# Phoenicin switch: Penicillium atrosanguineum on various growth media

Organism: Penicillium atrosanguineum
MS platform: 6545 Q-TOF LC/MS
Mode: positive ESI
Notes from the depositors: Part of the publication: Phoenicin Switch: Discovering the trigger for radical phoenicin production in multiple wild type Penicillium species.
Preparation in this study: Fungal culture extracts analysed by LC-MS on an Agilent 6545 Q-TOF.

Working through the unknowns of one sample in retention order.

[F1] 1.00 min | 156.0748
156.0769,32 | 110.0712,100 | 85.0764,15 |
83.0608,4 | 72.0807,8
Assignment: By mass alone: 85.0764 C4H9N2+, 72.0807 C4H10N+.

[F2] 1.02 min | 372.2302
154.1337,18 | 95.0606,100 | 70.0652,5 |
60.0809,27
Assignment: Candidate ion formulas, none certain: C18H34N3O3S+, score 0.34. By mass alone: 95.0606 C5H7N2+, 60.0809 C3H10N+.

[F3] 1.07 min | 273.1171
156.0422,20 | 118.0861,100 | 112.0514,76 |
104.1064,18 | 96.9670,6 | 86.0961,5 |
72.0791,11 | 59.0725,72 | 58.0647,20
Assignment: By mass alone: 118.0861 C5H12NO2+, 104.1064 C5H14NO+, 58.0647 C3H8N+.

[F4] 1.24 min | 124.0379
124.0384,76 "precursor" | 106.0279,8 "C6H4NO+" | 80.0490,100 "C5H6N+" |
78.0333,90 "C5H4N+" | 53.0377,23 "C4H5+"
Assignment: [M+H]+ of C6H5NO2, probably nicotinic acid, O=C(O)c1cccnc1. Confidence 0.87.
Candidates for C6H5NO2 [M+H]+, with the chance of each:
- nicotinic acid, O=C(O)c1cccnc1: 0.87
- something else: 0.13

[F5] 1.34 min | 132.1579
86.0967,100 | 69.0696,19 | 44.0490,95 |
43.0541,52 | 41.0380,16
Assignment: Unknown.

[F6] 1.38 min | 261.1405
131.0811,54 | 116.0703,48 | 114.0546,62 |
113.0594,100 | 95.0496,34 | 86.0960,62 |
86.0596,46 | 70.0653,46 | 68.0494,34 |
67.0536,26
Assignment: By mass alone: 86.0960 C5H12N+, 70.0653 C4H8N+, 68.0494 C4H6N+, 67.0536 C5H7+.

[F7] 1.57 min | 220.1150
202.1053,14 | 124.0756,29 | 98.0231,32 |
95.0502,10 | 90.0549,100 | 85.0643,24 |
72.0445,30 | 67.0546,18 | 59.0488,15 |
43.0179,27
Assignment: Mass differences fit H2O to 202.1053. By mass alone: 67.0546 C5H7+.

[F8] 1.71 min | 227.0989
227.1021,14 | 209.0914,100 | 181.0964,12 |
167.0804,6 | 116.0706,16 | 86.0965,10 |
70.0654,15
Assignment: By mass alone: 116.0706 C5H10NO2+, 86.0965 C5H12N+, 70.0654 C4H8N+.

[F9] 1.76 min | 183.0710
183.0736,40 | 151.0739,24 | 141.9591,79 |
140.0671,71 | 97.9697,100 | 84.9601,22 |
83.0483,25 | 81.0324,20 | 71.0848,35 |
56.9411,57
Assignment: No annotation.

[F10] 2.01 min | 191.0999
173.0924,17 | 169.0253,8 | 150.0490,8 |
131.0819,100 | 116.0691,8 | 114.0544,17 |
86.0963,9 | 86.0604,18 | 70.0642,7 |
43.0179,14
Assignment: By mass alone: 70.0642 C4H8N+.

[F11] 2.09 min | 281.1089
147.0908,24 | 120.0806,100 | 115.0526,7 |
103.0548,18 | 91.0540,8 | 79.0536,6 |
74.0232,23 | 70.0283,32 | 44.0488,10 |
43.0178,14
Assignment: By mass alone: 120.0806 C8H10N+, 103.0548 C8H7+, 91.0540 C7H7+, 79.0536 C6H7+, 74.0232 C2H4NO2+, 70.0283 C3H4NO+, 44.0488 C2H6N+, 43.0178 C2H3O+.

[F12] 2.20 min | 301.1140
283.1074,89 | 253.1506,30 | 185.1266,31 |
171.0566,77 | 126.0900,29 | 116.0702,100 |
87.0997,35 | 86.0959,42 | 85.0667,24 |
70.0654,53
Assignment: By mass alone: 116.0702 C5H10NO2+, 86.0959 C5H12N+, 70.0654 C4H8N+.

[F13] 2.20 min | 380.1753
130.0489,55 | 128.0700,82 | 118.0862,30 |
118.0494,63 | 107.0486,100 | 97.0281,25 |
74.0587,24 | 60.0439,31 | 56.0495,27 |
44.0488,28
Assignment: By mass alone: 118.0862 C5H12NO2+, 118.0494 C4H8NO3+, 60.0439 C2H6NO+, 56.0495 C3H6N+, 44.0488 C2H6N+.

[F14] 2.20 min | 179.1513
179.1538,100 "precursor" | 162.0181,2 | 150.0405,4 |
123.0912,22 "C7H11N2+" | 109.0757,40 "C6H9N2+" | 94.0117,2 |
71.0847,5 "C5H11+" | 61.0112,4 | 57.0686,4 |
43.0540,5 "C3H7+"
Assignment: Likely formula C11H18N2 ([M+H]+, ion C11H19N2+). Confidence 0.87.

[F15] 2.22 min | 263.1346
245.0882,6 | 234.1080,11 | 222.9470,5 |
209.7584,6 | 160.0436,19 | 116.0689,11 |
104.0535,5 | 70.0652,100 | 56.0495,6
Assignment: Candidate ion formulas, none certain: C9H19N4O5+, score 0.16. By mass alone: 70.0652 C4H8N+, 56.0495 C3H6N+.

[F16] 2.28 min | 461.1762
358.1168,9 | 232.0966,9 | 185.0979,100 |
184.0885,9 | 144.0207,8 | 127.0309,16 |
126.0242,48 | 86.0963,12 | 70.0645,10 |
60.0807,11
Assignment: By mass alone: 86.0963 C5H12N+, 70.0645 C4H8N+, 60.0807 C3H10N+.

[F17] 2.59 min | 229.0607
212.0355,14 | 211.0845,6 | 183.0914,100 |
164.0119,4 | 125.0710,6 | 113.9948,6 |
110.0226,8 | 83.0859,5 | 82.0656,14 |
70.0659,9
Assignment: Mass differences fit NH3 to 212.0355. By mass alone: 82.0656 C5H8N+, 70.0659 C4H8N+.

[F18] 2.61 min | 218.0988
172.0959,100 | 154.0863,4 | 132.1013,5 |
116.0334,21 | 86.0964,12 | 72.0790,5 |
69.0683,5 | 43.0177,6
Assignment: By mass alone: 86.0964 C5H12N+.

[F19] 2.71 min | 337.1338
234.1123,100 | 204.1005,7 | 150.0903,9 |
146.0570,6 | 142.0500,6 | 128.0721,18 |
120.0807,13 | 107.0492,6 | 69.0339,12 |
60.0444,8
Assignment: By mass alone: 142.0500 C6H8NO3+, 120.0807 C8H10N+, 69.0339 C4H5O+, 60.0444 C2H6NO+.

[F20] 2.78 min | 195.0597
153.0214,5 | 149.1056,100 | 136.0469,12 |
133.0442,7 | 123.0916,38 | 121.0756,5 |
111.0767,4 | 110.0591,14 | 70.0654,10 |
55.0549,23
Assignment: By mass alone: 123.0916 C7H11N2+, 70.0654 C4H8N+, 55.0549 C4H7+.

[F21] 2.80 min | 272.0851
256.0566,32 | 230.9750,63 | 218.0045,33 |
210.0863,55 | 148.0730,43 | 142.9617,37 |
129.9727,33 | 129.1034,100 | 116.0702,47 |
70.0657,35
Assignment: By mass alone: 116.0702 C5H10NO2+, 70.0657 C4H8N+.

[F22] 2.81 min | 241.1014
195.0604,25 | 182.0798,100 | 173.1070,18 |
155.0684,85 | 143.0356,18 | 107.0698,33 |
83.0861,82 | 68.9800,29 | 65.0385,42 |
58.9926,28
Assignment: Mass differences fit C2H6O to 195.0604. By mass alone: 107.0698 C4H11O3+, 83.0861 C6H11+, 65.0385 C5H5+.

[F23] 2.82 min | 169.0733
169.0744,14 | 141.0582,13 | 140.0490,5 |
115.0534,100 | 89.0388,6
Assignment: Candidate ion formulas, none certain: C9H10N2Na+, score 0.08. By mass alone: 115.0534 C9H7+, 89.0388 C7H5+.

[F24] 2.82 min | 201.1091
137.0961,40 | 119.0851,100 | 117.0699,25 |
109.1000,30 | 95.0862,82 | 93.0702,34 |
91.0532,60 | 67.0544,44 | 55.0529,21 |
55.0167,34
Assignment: By mass alone: 55.0167 C3H3O+.

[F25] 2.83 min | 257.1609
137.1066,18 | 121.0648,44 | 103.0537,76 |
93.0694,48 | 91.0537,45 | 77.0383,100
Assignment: By mass alone: 137.1066 C8H13N2+, 103.0537 C8H7+, 93.0694 C7H9+, 91.0537 C7H7+, 77.0383 C6H5+.

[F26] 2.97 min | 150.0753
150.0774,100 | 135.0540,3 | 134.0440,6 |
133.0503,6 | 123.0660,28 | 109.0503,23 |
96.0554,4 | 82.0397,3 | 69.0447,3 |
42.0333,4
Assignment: Candidate ion formulas, none certain: C5H12NO4+, score 0.88. If C5H12NO4+: assigned ions: 134.0440 C4H8NO4+, 133.0503 C5H9O4+, 123.0660 C4H11O4+, 109.0503 C3H9O4+, 42.0333 C2H4N+.

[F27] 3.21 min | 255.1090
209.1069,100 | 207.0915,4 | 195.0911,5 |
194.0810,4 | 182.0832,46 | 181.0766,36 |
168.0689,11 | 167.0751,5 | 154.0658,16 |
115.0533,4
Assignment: Likely calcium adduct ion: CaC12H23OS+. Confidence 0.58.

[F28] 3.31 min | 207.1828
137.1063,25 "C8H13N2+" | 135.0895,15 | 122.0836,46 "C7H10N2+•" |
121.0755,14 "C7H9N2+" | 82.0652,8 "C5H8N+" | 69.0709,8 "C5H9+" |
56.0491,9 "C3H6N+" | 43.0541,100 "C3H7+" | 42.0337,8 "C2H4N+" |
41.0385,27 "C3H5+"
Assignment: Likely formula C13H22N2 ([M+H]+, ion C13H23N2+). Confidence 0.83.

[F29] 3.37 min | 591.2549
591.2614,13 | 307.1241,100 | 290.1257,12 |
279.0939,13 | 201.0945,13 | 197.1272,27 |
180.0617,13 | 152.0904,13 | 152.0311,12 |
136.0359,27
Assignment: No annotation.

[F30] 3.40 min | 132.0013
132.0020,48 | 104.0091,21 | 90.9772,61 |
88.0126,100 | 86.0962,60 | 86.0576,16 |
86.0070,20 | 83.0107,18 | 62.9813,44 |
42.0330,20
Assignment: Reads as inorganic or metal-containing ion. This scan alone may not settle the call. Confidence 0.78.

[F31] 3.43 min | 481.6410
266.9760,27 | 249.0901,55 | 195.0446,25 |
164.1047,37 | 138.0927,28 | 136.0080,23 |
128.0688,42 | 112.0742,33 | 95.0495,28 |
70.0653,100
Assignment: By mass alone: 95.0495 C6H7O+, 70.0653 C4H8N+.

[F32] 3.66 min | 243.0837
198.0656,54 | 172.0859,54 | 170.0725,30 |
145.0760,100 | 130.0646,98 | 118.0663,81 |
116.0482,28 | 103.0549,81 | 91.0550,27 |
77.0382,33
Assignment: By mass alone: 103.0549 C8H7+, 91.0550 C7H7+, 77.0382 C6H5+.

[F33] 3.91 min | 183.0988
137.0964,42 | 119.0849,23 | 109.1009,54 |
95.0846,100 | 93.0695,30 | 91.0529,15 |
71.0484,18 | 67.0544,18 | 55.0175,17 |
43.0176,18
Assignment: By mass alone: 43.0176 C2H3O+.

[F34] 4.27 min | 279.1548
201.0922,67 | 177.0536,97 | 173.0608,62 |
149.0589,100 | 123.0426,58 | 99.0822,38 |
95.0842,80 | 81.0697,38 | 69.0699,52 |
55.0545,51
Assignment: By mass alone: 81.0697 C6H9+, 69.0699 C5H9+, 55.0545 C4H7+.
